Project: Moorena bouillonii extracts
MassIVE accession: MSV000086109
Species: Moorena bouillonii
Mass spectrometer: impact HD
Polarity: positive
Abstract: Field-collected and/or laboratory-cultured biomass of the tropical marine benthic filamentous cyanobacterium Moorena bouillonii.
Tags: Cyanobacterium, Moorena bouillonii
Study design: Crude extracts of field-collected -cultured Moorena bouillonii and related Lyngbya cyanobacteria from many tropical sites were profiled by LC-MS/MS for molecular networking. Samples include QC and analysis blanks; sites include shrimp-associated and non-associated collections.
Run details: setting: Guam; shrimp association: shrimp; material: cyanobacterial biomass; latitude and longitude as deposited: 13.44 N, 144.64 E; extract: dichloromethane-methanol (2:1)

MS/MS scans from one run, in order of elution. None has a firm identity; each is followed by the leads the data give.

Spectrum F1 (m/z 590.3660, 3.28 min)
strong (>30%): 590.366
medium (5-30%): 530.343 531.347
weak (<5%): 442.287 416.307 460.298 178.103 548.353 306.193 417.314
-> Neutral losses: C2H2O to 548.353, C2H4O2 to 530.343. Formula: undetermined. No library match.

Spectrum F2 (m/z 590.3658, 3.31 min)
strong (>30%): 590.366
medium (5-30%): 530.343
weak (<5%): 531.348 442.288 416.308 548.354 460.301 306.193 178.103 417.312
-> Neutral losses: C2H2O to 548.354, C2H4O2 to 530.343. Formula: undetermined. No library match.

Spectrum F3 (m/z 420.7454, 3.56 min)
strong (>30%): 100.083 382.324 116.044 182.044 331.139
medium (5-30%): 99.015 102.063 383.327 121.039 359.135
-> Formula: undetermined. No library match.

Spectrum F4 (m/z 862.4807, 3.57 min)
strong (>30%): 862.479 [C45H69N5NaO8S+ (precursor)]
medium (5-30%): 593.276 [C30H42N4NaO5S+] 406.205 708.341
weak (<5%): 530.344 408.204 407.212 442.184 594.279 444.186
-> Tentative composition C45H69N5NaO8S+. This scan alone may not settle the call. (p = 0.59)

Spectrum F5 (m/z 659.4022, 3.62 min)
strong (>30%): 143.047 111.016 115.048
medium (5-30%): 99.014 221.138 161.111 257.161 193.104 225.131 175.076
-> Formula: undetermined. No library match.

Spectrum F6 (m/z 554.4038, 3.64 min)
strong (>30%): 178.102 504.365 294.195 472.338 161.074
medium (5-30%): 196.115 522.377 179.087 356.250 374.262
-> Neutral losses: CH4O to 522.377. Formula: undetermined. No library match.

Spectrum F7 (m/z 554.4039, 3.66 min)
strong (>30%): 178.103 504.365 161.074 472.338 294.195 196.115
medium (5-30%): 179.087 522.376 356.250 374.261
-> Neutral losses: CH4O to 522.376. Formula: undetermined. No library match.

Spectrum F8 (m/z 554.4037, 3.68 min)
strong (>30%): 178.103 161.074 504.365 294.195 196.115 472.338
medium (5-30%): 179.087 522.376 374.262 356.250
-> Neutral losses: CH4O to 522.376. Formula: undetermined. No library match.

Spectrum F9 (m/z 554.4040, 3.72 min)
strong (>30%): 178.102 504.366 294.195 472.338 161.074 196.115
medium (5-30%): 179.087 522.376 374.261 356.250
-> Neutral losses: CH4O to 522.376. Formula: undetermined. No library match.

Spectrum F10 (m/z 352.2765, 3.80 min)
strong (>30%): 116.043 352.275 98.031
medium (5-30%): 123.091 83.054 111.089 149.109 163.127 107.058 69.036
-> Small ions: 123.091 C7H11N2+. Formula: undetermined. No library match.

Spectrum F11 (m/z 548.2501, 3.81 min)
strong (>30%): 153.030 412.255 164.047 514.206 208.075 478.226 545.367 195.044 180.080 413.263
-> Small ions: 153.030 C6H5N2O3+. Formula: undetermined. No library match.

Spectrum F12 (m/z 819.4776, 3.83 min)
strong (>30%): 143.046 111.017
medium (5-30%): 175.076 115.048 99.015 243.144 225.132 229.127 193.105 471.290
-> Formula: undetermined. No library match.

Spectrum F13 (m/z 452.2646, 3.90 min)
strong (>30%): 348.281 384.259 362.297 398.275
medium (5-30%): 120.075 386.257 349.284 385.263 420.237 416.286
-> Neutral losses: CH4O to 420.237, HCl to 416.286. Formula: undetermined. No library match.

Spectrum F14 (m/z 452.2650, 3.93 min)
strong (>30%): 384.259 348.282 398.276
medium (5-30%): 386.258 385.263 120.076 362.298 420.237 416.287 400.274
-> Neutral losses: CH4O to 420.237, HCl to 416.287. Formula: undetermined. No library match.

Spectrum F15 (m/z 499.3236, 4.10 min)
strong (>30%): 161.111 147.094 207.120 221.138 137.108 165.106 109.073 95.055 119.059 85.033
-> Formula: undetermined. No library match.

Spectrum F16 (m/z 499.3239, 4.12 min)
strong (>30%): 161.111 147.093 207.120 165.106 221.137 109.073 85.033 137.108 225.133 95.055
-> Formula: undetermined. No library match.

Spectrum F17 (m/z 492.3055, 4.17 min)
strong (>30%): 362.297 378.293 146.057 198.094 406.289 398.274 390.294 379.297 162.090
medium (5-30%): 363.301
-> Formula: undetermined. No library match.

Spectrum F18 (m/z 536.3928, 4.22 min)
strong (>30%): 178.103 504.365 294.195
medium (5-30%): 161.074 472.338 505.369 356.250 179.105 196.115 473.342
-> Neutral losses: CH4O to 504.365. Formula: undetermined. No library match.

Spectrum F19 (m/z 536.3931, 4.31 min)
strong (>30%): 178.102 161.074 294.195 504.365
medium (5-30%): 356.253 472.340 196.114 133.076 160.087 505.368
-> Neutral losses: CH4O to 504.365. Small ions: 133.076 C8H9N2+. Formula: undetermined. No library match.

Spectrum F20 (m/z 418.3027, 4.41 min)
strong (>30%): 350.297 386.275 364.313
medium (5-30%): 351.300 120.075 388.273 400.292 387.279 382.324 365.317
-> Neutral losses: H2O to 400.292, CH4O to 386.275. Formula: undetermined. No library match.

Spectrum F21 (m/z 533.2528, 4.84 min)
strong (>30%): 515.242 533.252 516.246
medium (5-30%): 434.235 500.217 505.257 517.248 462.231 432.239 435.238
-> Tentative composition C33H33N4O3+.

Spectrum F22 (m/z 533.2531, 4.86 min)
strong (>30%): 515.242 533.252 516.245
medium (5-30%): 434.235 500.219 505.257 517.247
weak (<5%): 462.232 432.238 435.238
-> Tentative composition C33H33N4O3+.

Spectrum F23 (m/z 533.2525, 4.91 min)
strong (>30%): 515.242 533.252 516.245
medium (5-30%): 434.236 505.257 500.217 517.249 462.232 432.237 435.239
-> Tentative composition C33H33N4O3+.

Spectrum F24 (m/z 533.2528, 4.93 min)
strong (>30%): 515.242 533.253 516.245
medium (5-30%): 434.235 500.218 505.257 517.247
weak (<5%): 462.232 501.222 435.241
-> Tentative composition C33H33N4O3+.

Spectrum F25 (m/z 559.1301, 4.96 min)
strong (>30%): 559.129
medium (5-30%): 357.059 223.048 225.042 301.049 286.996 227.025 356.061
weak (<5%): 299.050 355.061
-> Tentative composition C26H25ClN6NaO3S+. This scan alone may not settle the call. (p = 0.74).
Ranked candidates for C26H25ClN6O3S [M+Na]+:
N#CCCN(C1CCCC1)S(=O)(=O)c1ccc(Nc2ncc3c(n2)-c2ccc(Cl)cc2NC(=O)C3)cc1: 0.08
[C-]#[N+]CCN(C1CCCC1)S(=O)(=O)c1ccc(Nc2ncc3c(n2)-c2ccc(Cl)cc2NC(=O)C3)cc1: 0.03
other: 0.89

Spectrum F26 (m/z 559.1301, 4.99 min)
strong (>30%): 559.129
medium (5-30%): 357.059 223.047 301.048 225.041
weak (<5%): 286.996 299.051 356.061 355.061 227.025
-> Tentative composition C26H25ClN6NaO3S+. This scan alone may not settle the call. (p = 0.74).
Ranked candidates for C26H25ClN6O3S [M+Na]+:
N#CCCN(C1CCCC1)S(=O)(=O)c1ccc(Nc2ncc3c(n2)-c2ccc(Cl)cc2NC(=O)C3)cc1: 0.08
[C-]#[N+]CCN(C1CCCC1)S(=O)(=O)c1ccc(Nc2ncc3c(n2)-c2ccc(Cl)cc2NC(=O)C3)cc1: 0.03
other: 0.89

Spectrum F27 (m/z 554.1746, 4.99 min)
strong (>30%): 355.061 223.047 299.050 225.027 284.998 356.062
medium (5-30%): 357.060 [C19H16ClNO2S+•] 300.051 281.039 224.048
-> Tentative composition C26H29ClN7O3S+. Another ion of the same compound would help confirm this. (p = 0.56)

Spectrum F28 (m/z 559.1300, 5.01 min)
strong (>30%): 559.130 [C26H25ClN6NaO3S+ (precursor)]
medium (5-30%): 357.060 223.047 301.049 225.042
weak (<5%): 286.995 299.051 356.062 [C18H15ClN3OS+] 227.025 224.049
-> Tentative composition C26H25ClN6NaO3S+. This scan alone may not settle the call. (p = 0.74).
Ranked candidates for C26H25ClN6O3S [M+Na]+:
N#CCCN(C1CCCC1)S(=O)(=O)c1ccc(Nc2ncc3c(n2)-c2ccc(Cl)cc2NC(=O)C3)cc1: 0.08
[C-]#[N+]CCN(C1CCCC1)S(=O)(=O)c1ccc(Nc2ncc3c(n2)-c2ccc(Cl)cc2NC(=O)C3)cc1: 0.03
other: 0.89

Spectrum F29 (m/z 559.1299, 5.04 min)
strong (>30%): 559.130 [C26H25ClN6NaO3S+ (precursor)]
medium (5-30%): 357.059 [C22H13O3S+] 223.047 301.048 225.042 286.995
weak (<5%): 299.050 224.048 358.060 356.062 [C18H15ClN3OS+]
-> Tentative composition C26H25ClN6NaO3S+. This scan alone may not settle the call. (p = 0.74).
Ranked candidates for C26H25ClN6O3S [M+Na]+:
N#CCCN(C1CCCC1)S(=O)(=O)c1ccc(Nc2ncc3c(n2)-c2ccc(Cl)cc2NC(=O)C3)cc1: 0.08
[C-]#[N+]CCN(C1CCCC1)S(=O)(=O)c1ccc(Nc2ncc3c(n2)-c2ccc(Cl)cc2NC(=O)C3)cc1: 0.03
other: 0.89

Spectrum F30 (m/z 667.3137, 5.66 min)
strong (>30%): 667.313 [C38H43N4O7+ (precursor)] 649.303 [C38H41N4O6+ (H2O lost)] 580.303 650.306
medium (5-30%): 563.300 623.322 [C37H43N4O5+ (CO2 lost)] 581.304 607.287 503.241 564.304
-> Tentative composition C38H43N4O7+. (p = 0.55)

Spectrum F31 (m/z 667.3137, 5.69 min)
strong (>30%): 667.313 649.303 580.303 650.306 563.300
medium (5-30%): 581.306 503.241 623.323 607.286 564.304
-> Tentative composition C38H43N4O7+.

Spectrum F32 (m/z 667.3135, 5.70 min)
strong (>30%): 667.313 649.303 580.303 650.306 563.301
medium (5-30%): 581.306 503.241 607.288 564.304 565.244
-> Tentative composition C38H43N4O7+.

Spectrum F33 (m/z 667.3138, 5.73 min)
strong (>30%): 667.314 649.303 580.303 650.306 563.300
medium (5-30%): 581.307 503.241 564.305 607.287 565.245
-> Tentative composition C38H43N4O7+.

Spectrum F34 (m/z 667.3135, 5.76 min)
strong (>30%): 667.313 [C38H43N4O7+ (precursor)] 649.302 [C38H41N4O6+ (H2O lost)] 580.304 650.306 563.300
medium (5-30%): 581.305 503.242 564.304 607.287 565.244 [C33H33N4O5+]
-> Tentative composition C38H43N4O7+. (p = 0.55)
